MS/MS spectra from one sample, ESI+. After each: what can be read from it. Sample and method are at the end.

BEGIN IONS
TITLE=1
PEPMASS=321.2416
136.077 999
151.112 811 C10H15O+
321.239 334
120.085 194
137.062 165 C8H9O2+
93.072 136 C7H9+
91.056 130 C7H7+
179.072 122 C10H11O3+
109.105 98
123.084 98
55.059 73
69.071 73 C5H9+
95.088 73 C7H11+
99.082 73 C6H11O+
107.088 73 C8H11+
121.104 73
41.043 49
67.056 49 C5H7+
71.051 49 C4H7O+
79.059 49
81.074 49
83.086 49 C6H11+
END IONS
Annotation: Ion formula probably C20H33O3+. Elutes at 48 s.

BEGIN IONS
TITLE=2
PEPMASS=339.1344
136.077 999 C8H10NO+
148.077 915 C9H10NO+
121.067 727 C8H9O+
149.062 718 C9H9O2+
192.066 308 C10H10NO3+
107.050 273 C7H7O+
164.072 266 C9H10NO2+
119.051 197 C8H7O+
204.065 177 C11H10NO3+
146.064 147
91.056 143 C7H7+
118.066 140 C8H8N+
130.068 140 C9H8N+
158.062 140 C10H8NO+
174.057 137 C10H8NO2+
133.064 109
131.050 103 C9H7O+
147.066 98 C6H11O4+
120.082 61 C8H10N+
248.104 47
103.055 45 C8H7+
222.088 44
END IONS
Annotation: Tentatively O=C1NC(CO)C(c2ccc(O)cc2)OC1c1c[nH]c2ccccc12 or a related isomer (C19H18N2O4, [M+H]+). Elutes at 50 s.
Possible structures for C19H18N2O4 [M+H]+ (probability): 0.35 O=C1NC(CO)C(c2ccc(O)cc2)OC1c1c[nH]c2ccccc12; 0.65 none of these

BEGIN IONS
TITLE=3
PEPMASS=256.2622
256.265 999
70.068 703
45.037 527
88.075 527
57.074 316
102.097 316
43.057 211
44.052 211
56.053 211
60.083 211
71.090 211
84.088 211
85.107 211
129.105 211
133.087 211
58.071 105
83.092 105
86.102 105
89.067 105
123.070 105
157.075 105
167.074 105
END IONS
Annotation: Ion formula probably C16H34NO+. Much of the strong signal is not assigned to this ion. Elutes at 52 s.

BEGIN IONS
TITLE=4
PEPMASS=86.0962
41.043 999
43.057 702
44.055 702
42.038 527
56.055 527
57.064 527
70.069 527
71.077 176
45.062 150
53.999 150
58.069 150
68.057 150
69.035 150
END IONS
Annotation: Ion formula probably C5H12N+. Much of the strong signal is not assigned to this ion. Elutes at 42 s.

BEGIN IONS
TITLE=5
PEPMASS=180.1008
45.037 999
100.078 633 C5H10NO+ loss of C5H4O
120.082 630 C8H10N+ loss of C2H4O2
57.071 521 C4H9+
91.056 189 C7H7+ loss of C3H7NO2
55.057 114
79.055 114 C6H7+
82.066 114 C5H8N+ loss of C5H6O2
83.053 114
107.050 114 C7H7O+ loss of C3H7NO
111.050 114
162.087 114
41.041 76
43.021 76
44.016 76
73.067 76 C4H9O+
77.044 76
81.070 76 C6H9+ loss of C4H5NO2
89.061 76
93.076 76
101.064 76
121.091 76
END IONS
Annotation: Likely formula C10H13NO2 ([M+H]+, ion C10H14NO2+). Elutes at 43 s.

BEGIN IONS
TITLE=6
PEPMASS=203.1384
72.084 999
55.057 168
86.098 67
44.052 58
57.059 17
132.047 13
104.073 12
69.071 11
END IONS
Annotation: Ion formula probably C9H19N2O3+. A better scan would help confirm this. Much of the strong signal is not assigned to this ion. Elutes at 45 s.

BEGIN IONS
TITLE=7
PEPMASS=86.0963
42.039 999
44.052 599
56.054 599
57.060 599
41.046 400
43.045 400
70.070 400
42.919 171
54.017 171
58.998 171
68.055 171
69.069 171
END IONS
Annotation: Ion formula probably C5H12N+. Much of the strong signal is not assigned to this ion. Elutes at 43 s.

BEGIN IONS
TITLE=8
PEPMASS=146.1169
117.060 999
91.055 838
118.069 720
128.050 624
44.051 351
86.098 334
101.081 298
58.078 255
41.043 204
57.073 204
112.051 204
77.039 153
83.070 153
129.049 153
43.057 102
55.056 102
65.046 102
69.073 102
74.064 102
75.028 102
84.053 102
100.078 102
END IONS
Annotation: The ion is C7H16NO2+. Much of the strong signal is not assigned to this ion. Elutes at 46 s.

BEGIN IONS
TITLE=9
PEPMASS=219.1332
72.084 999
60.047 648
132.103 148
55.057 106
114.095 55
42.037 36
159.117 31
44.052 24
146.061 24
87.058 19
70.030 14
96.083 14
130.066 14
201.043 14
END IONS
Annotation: Ion formula probably C9H19N2O4+. This spectrum alone may not be enough to confirm it. Much of the strong signal is not assigned to this ion. Elutes at 49 s.

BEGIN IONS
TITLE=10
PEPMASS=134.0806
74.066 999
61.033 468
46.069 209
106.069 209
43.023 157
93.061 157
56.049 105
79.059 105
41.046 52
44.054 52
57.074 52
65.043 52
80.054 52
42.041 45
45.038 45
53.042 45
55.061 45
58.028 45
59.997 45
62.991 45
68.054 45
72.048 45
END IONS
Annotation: Ion formula probably C5H12NO3+. This spectrum alone may not be enough to confirm it. Much of the strong signal is not assigned to this ion. Elutes at 46 s.

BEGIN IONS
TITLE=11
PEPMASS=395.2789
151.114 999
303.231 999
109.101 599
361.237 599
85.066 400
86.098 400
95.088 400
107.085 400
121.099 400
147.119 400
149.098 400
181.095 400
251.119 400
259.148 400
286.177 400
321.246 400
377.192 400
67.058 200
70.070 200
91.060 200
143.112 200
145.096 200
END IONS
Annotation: Small ions: 95.088 C7H11+, 86.098 C5H12N+. Commonly read as 86.098 (leucine or isoleucine immonium), though other structures fit. Elutes at 48 s.

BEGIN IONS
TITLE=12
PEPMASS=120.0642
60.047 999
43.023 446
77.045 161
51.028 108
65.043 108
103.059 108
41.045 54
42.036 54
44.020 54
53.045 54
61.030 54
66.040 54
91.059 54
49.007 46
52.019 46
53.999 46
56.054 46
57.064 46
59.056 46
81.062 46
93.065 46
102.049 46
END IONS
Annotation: The ion is C4H10NO3+. Much of the strong signal is not assigned to this ion. Elutes at 48 s.

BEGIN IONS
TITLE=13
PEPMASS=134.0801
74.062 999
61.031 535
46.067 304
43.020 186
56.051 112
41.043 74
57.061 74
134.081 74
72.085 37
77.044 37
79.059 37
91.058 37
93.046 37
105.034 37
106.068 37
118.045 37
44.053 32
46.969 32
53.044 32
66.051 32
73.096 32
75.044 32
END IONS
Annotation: Ion formula probably C5H12NO3+. This spectrum alone may not be enough to confirm it. Much of the strong signal is not assigned to this ion. Elutes at 45 s.

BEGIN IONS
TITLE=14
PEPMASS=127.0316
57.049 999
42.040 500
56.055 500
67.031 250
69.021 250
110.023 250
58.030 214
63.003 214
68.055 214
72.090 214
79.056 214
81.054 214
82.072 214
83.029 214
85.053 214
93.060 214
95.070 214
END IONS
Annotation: Small ions: 79.056 C6H7+. Elutes at 50 s.

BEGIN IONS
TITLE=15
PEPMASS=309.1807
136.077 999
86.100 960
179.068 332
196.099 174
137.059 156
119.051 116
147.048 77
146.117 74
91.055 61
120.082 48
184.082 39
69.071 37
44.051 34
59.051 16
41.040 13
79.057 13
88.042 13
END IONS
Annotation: Ion formula probably C16H25N2O4+. This spectrum alone may not be enough to confirm it. Elutes at 42 s.

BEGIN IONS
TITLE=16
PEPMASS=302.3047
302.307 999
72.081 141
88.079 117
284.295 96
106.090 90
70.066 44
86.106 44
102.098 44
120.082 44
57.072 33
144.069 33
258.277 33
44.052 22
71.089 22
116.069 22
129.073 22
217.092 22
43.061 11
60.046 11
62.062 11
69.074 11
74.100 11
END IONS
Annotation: The ion is C18H40NO2+. Elutes at 50 s.

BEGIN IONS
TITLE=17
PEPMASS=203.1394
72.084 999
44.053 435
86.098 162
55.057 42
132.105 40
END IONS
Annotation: Ion formula probably C9H19N2O3+. Much of the strong signal is not assigned to this ion. Elutes at 47 s.

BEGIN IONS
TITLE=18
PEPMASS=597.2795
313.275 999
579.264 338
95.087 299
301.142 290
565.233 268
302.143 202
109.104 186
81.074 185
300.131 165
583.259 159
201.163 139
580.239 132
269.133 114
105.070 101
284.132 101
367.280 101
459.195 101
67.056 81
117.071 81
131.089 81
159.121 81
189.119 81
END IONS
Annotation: Small ions: 117.071 C9H9+, 95.087 C7H11+. The spectrum may be mixed. Elutes at 45 s.

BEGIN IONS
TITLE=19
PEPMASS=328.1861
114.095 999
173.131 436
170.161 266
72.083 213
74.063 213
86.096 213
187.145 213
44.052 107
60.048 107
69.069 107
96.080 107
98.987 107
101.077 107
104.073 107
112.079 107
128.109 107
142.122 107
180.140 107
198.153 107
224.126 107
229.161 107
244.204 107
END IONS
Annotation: Small ions: 104.073 C4H10NO2+, 86.096 C5H12N+, 72.083 C4H10N+, 69.069 C5H9+. Commonly read as 86.096 (leucine or isoleucine immonium), though other structures fit. Elutes at 51 s.

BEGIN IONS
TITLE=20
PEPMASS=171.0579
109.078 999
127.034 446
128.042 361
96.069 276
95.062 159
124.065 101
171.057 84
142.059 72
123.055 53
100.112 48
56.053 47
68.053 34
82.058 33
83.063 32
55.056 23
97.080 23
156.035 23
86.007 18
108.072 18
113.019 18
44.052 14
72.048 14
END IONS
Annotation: Ranked ion formulas (unconfirmed): C7H11N2OS+ (score 0.66, explains 75%). If C7H11N2OS+: main product ions: 127.034 C5H7N2S+, 123.055 C6H7N2O+, 109.078 C6H9N2+, 95.062 C5H7N2+. Elutes at 50 s.

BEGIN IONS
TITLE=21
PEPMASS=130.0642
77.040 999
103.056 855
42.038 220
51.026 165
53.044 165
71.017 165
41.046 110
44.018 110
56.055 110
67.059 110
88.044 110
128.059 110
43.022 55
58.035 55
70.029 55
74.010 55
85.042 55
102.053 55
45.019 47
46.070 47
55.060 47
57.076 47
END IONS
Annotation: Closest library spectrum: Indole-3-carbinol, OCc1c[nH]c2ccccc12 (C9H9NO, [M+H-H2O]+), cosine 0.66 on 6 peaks; too weak to name it. Ranked ion formulas (unconfirmed): C9H8N+ (score 0.69, explains 26%). If C9H8N+: fragments: 103.056 C8H7+, 77.040 C6H5+. Elutes at 45 s.

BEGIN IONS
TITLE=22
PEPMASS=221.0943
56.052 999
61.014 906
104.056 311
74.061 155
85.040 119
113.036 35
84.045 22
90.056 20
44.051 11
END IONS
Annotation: Small ions: 85.040 C3H5N2O+, 74.061 C3H8NO+. Elutes at 43 s.

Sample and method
Sample origin: Haliotis discus hannai
Instrument: ABI Sciex 5600 TripleTOF
Treatment: 31 °C acute heat for 3 hours
Acclimation: 30 °C for 62 days
Material: hepatopancreas
Method: positive ion mode, HILIC
Run details: chromatography: HILIC; Acquity UPLC BEH Amide (100 x 2.1mm, 1.7µm); heat exposure: group H exposure to 31°C for 3hours
Title: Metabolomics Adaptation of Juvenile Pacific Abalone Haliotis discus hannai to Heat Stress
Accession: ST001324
